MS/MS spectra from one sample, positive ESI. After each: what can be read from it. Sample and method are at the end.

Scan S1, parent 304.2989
58.0656 18 C3H8N+
91.0542 50 C7H7+
92.0575 2
212.2373 26 C14H30N+ (C7H8 lost)
213.2408 2
304.2992 100 C21H38N+ (precursor)
Assignment: Likely Benzododecinium, CCCCCCCCCCCC[N+](C)(C)Cc1ccccc1 or a close isomer (C21H38N, [M]+). Class: Benzene and substituted derivatives. Observed at 271 s.
Possible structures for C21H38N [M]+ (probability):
  Benzododecinium, CCCCCCCCCCCC[N+](C)(C)Cc1ccccc1: 0.70
  something else: 0.30

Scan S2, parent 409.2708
55.0547 6 C4H7+
57.0340 2
57.0703 8 C4H9+
67.0545 4 C5H7+
69.0702 17 C5H9+
71.0858 5 C5H11+
75.0443 12 C3H7O2+
81.0700 8 C6H9+
83.0856 16 C6H11+
85.1012 3
95.0855 8 C7H11+
97.1012 16 C7H13+
109.1012 5 C8H13+
111.1169 7 C8H15+
112.9998 100 CH6O4P+
121.1011 2
123.0440 3
123.1168 2
169.0259 4
187.0365 5 C4H12O6P+
Assignment: C20H42O6P+; most likely C20H41O6P as [M+H]+. No structure assigned. Observed at 262 s.
Possible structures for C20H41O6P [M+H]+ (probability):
  CCCCCCCCCCCCCCCC1OCC(COP(=O)(O)OC)O1 (in silico): 0.19
  something else: 0.81

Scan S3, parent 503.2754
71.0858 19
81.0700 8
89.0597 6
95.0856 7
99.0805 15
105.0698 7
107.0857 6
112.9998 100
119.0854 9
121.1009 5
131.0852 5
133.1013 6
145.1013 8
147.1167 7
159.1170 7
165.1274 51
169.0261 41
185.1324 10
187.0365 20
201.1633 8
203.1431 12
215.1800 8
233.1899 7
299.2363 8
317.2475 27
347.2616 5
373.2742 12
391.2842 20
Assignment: Ranked ion formulas (unconfirmed): C25H44O8P+ (score 0.81, explains 100%); C30H40NaO5+ (score 0.17, explains 100%). The first would be C25H43O8P as [M+H]+. Under C25H44O8P+: assigned ions: 391.2842 C24H39O4+, 373.2742 C24H37O3+, 317.2475 C21H33O2+, 299.2363 C21H31O+, 233.1899 C16H25O+, 215.1800 C16H23+, 203.1431 C14H19O+, 201.1633 C15H21+, 187.0365 C4H12O6P+, 185.1324 C14H17+, 169.0261 C4H10O5P+, 165.1274 C11H17O+, 159.1170 C12H15+, 147.1167 C11H15+, 145.1013 C11H13+, 133.1013 C10H13+, 131.0852 C10H11+, 121.1009 C9H13+, 119.0854 C9H11+, 112.9998 CH6O4P+, 107.0857 C8H11+, 105.0698 C8H9+, 99.0805 C6H11O+, 95.0856 C7H11+, 89.0597 C4H9O2+, 81.0700 C6H9+, 71.0858 C5H11+. Observed at 265 s.

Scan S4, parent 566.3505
69.0701 7 C5H9+
81.0700 18 C6H9+
83.0856 7 C6H11+
93.0699 6 C7H9+
95.0855 38 C7H11+
97.1012 8 C7H13+
107.0855 12 C8H11+
109.1011 44 C8H13+
121.1011 16 C9H13+
123.0440 100 C7H7O2+
123.1167 25 C9H15+
135.1167 19 C10H15+
137.0597 20 C8H9O2+
137.1324 11 C10H17+
149.0598 20 C9H9O2+
149.1325 47 C11H17+
163.0753 32 C10H11O2+
163.1481 92 C12H19+
164.1515 6
177.0909 16 C11H13O2+
177.1637 14 C13H21+
191.1793 51 C14H23+
205.1951 19 C15H25+
217.1951 6 C16H25+
231.1380 8 C15H19O2+
259.1689 8 C17H23O2+
451.3570 55
452.3603 9
Assignment: C31H52NO6S+; most likely C31H48O6S as [M+NH4]+. No structure assigned. Another ion of the same compound would help confirm this. Observed at 274 s.

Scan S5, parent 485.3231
57.0339 4 C3H5O+
57.0703 17 C4H9+
69.0701 2
71.0858 17 C5H11+
75.0442 32 C3H7O2+
85.1012 13 C6H13+
95.0854 3
97.1012 3
98.9841 100 H4O4P+
109.1012 2
123.0440 5 C7H7O2+
149.1326 5 C11H17+
155.0103 7 C3H8O5P+
163.0751 2
163.1481 11 C12H19+
173.0210 49 C3H10O6P+
191.1793 8 C14H23+
313.3092 5 C20H41O2+ (C3H9O6P lost)
447.3476 3
451.3569 5
Assignment: Tentatively the lipid LPG O-17:0 (C23H49O8P, [M+H]+). Observed at 261 s.

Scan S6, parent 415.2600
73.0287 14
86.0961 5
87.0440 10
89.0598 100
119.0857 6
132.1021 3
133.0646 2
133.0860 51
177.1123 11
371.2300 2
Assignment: Fragments with one fitting formula: 133.0860 C6H13O3+, 119.0857 C9H11+, 89.0598 C4H9O2+, 87.0440 C4H7O2+, 86.0961 C5H12N+, 73.0287 C3H5O2+. Often a marker: 133.0860 (polyethylene glycol unit), 89.0598 (polyethylene glycol unit); isomers are possible. Observed at 260 s.

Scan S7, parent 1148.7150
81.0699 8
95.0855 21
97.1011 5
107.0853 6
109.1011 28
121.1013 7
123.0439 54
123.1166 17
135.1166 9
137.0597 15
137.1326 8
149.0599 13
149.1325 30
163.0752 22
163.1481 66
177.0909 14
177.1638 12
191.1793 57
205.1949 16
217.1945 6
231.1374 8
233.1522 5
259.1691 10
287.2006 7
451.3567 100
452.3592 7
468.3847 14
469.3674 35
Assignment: Fragments with one fitting formula: 163.1481 C12H19+, 149.1325 C11H17+, 137.1326 C10H17+, 135.1166 C10H15+, 123.1166 C9H15+, 121.1013 C9H13+, 109.1011 C8H13+, 107.0853 C8H11+, 95.0855 C7H11+, 81.0699 C6H9+. Observed at 259 s.

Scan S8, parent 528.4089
57.0703 15 C4H9+
71.0858 25 C5H11+
73.0650 6 C4H9O+
83.0855 3
85.1013 18 C6H13+
87.0441 6 C4H7O2+
89.0597 100 C4H9O2+
95.0856 5 C7H11+
109.1010 3
117.0911 6 C6H13O2+
133.0860 44 C6H13O3+
135.1167 3
141.1637 2
149.1324 4 C11H17+
153.0546 4 C8H9O3+
163.1481 6 C12H19+
177.1123 15 C8H17O4+
191.1795 13 C14H23+
229.2159 6 C14H29O2+
273.2405 3
447.3463 3
511.3838 7 C26H55O9+ (NH3 lost)
Assignment: Likely CCCCCCCCCCOCCOCCOCCOCCOCCOCCOCCOCCO or a close isomer (C26H54O9, [M+NH4]+). Class: Organooxygen compounds. Observed at 263 s.
Possible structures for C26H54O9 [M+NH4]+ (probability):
  CCCCCCCCCCOCCOCCOCCOCCOCCOCCOCCOCCO: 0.70
  something else: 0.30

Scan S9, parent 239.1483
73.0286 14 C3H5O2+ (C7H18O4 lost)
87.0440 4
89.0597 100 C4H9O2+ (C6H14O4 lost)
107.0702 4 C4H11O3+ (C6H12O3 lost)
117.9597 2
133.0859 38 C6H13O3+ (C4H10O3 lost)
151.0966 5 C6H15O4+ (C4H8O2 lost)
177.1119 2
195.1229 7 C8H19O5+ (C2H4O lost)
239.1494 6 C10H23O6+ (precursor)
Assignment: Likely pentaethylene glycol, OCCOCCOCCOCCOCCO (C10H22O6, [M+H]+). Class: Organooxygen compounds. Observed at 274 s.
Possible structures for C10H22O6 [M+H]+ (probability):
  pentaethylene glycol, OCCOCCOCCOCCOCCO: 0.88
  something else: 0.12

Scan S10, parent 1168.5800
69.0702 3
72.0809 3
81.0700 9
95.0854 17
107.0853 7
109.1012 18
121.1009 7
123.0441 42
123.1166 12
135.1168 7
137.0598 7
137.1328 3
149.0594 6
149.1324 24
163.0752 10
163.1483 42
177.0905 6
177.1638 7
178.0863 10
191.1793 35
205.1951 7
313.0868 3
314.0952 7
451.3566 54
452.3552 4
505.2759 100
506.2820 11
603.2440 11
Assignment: Fragments with one fitting formula: 163.1483 C12H19+, 149.1324 C11H17+, 135.1168 C10H15+, 123.1166 C9H15+, 123.0441 C7H7O2+, 121.1009 C9H13+, 109.1012 C8H13+, 107.0853 C8H11+, 95.0854 C7H11+, 81.0700 C6H9+. Observed at 261 s.

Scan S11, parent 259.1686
58.0656 25
67.0544 5 C5H7+ (C12H16O2 lost)
69.0701 7 C5H9+ (C12H14O2 lost)
81.0700 23 C6H9+ (C11H14O2 lost)
95.0855 18 C7H11+ (C10H12O2 lost)
97.1013 10 C7H13+ (C10H10O2 lost)
109.1012 16 C8H13+ (C9H10O2 lost)
123.0440 100 C7H7O2+ (C10H16 lost)
123.1167 34 C9H15+ (C8H8O2 lost)
135.0441 6 C8H7O2+ (C9H16 lost)
136.9215 5
137.0597 15 C8H9O2+ (C9H14 lost)
137.1323 6 C10H17+ (C7H6O2 lost)
147.0436 6 C9H7O2+ (C8H16 lost)
149.0597 43 C9H9O2+ (C8H14 lost)
149.1325 7 C11H17+ (C6H6O2 lost)
154.9321 12
161.0597 16 C10H9O2+ (C7H14 lost)
163.0752 36 C10H11O2+ (C7H12 lost)
172.9427 54
175.0754 20 C11H11O2+ (C6H12 lost)
177.0909 17 C11H13O2+ (C6H10 lost)
189.0909 11 C12H13O2+ (C5H10 lost)
190.9531 45
195.9587 43
203.1067 12 C13H15O2+ (C4H8 lost)
213.9693 35
259.1689 68 C17H23O2+ (precursor)
Assignment: Tentative composition C17H23O2+. Observed at 267 s.

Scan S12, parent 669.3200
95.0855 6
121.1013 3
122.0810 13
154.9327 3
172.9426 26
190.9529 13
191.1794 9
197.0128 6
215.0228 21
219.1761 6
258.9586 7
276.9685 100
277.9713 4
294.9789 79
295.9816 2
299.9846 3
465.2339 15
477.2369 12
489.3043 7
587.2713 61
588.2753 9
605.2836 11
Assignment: Fragments with one fitting formula: 122.0810 C4H12NO3+, 95.0855 C7H11+. Observed at 272 s.

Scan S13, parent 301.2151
69.0701 9 C5H9+
81.0700 20 C6H9+
83.0855 14 C6H11+
89.0597 24
95.0855 29 C7H11+
97.1012 14 C7H13+
109.1011 28 C8H13+ (C12H16O2 lost)
123.0440 100 C7H7O2+ (C13H22 lost)
123.1168 20 C9H15+ (C11H14O2 lost)
133.0856 14
137.0595 27 C8H9O2+ (C12H20 lost)
149.0596 21 C9H9O2+ (C11H20 lost)
161.0598 13 C10H9O2+ (C10H20 lost)
163.0752 18 C10H11O2+ (C10H18 lost)
172.9424 10
175.0750 10 C11H11O2+ (C9H18 lost)
177.0910 11 C11H13O2+ (C9H16 lost)
177.1639 6 C13H21+ (C7H8O2 lost)
189.0911 8 C12H13O2+ (C8H16 lost)
190.9530 9
191.1070 7 C12H15O2+ (C8H14 lost)
195.9585 20
203.1070 6 C13H15O2+ (C7H14 lost)
213.9697 12
231.1384 8 C15H19O2+ (C5H10 lost)
282.2793 8
283.1745 8
301.2153 25 C20H29O2+ (precursor)
Assignment: Tentative composition C20H29O2+. Observed at 260 s.

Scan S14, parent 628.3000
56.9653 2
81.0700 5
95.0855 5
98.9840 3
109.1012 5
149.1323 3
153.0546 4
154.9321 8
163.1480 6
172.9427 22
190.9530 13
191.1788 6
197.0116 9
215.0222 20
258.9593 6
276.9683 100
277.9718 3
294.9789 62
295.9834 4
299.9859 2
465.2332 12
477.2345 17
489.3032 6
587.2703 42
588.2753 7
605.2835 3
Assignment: Tentative composition C29H48NaO13+. The selected precursor is its M+1 isotope peak. Observed at 259 s.

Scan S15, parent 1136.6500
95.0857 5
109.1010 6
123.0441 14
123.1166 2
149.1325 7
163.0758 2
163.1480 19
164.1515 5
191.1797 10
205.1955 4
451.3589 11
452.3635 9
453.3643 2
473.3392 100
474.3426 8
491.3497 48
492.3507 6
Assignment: Fragments with one fitting formula: 163.1480 C12H19+, 149.1325 C11H17+, 123.0441 C7H7O2+, 109.1010 C8H13+. Observed at 264 s.

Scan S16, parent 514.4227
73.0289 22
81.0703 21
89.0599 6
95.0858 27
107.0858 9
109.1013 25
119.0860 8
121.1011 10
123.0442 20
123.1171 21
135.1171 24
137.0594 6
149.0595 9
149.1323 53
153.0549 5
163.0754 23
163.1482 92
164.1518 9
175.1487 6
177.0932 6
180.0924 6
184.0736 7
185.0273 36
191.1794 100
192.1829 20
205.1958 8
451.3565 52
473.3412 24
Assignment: Ranked ion formulas (unconfirmed): C33H56NO3+ (score 0.22, explains 82%). Fragments with one fitting formula: 163.1482 C12H19+, 153.0549 C8H9O3+, 149.1323 C11H17+, 135.1171 C10H15+, 123.1171 C9H15+, 123.0442 C7H7O2+, 121.1011 C9H13+, 119.0860 C9H11+, 109.1013 C8H13+, 107.0858 C8H11+, 95.0858 C7H11+, 89.0599 C4H9O2+, 81.0703 C6H9+, 73.0289 C3H5O2+. Observed at 260 s.

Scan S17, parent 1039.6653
123.0442 7 C7H7O2+
149.1326 4 C11H17+
163.1483 5 C12H19+
164.1514 2
191.1801 5 C14H23+
452.3624 4
453.3640 6
473.3391 49
474.3426 5
491.3494 100
492.3533 12
Assignment: Tentatively the lipid LPC 18:2 (C26H50NO7P, [2M+H]+). Another ion of the same compound would help confirm this. Observed at 262 s.

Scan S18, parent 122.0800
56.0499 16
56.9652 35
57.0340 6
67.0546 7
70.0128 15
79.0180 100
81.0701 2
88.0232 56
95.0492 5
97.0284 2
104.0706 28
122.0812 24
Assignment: Mass differences fit H2O to 104.0706. Fragments with one fitting formula: 104.0706 C4H10NO2+, 56.0499 C3H6N+. Observed at 263 s.

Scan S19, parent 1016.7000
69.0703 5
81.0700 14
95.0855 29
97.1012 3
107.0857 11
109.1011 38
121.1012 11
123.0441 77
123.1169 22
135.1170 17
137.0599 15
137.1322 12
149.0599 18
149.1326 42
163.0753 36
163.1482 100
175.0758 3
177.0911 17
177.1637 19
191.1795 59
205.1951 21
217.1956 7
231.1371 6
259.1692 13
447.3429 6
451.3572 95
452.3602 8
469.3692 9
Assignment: Fragments with one fitting formula: 163.1482 C12H19+, 149.1326 C11H17+, 137.1322 C10H17+, 135.1170 C10H15+, 123.1169 C9H15+, 123.0441 C7H7O2+, 121.1012 C9H13+, 109.1011 C8H13+, 107.0857 C8H11+, 95.0855 C7H11+, 81.0700 C6H9+, 69.0703 C5H9+. Observed at 272 s.

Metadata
Source given for the study: environmental samples
Instrument: Q Exactive
Preparation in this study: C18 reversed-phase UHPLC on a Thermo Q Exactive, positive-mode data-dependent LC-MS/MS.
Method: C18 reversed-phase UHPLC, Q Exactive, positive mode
Title: EMP 500 Metabolomics
Keywords: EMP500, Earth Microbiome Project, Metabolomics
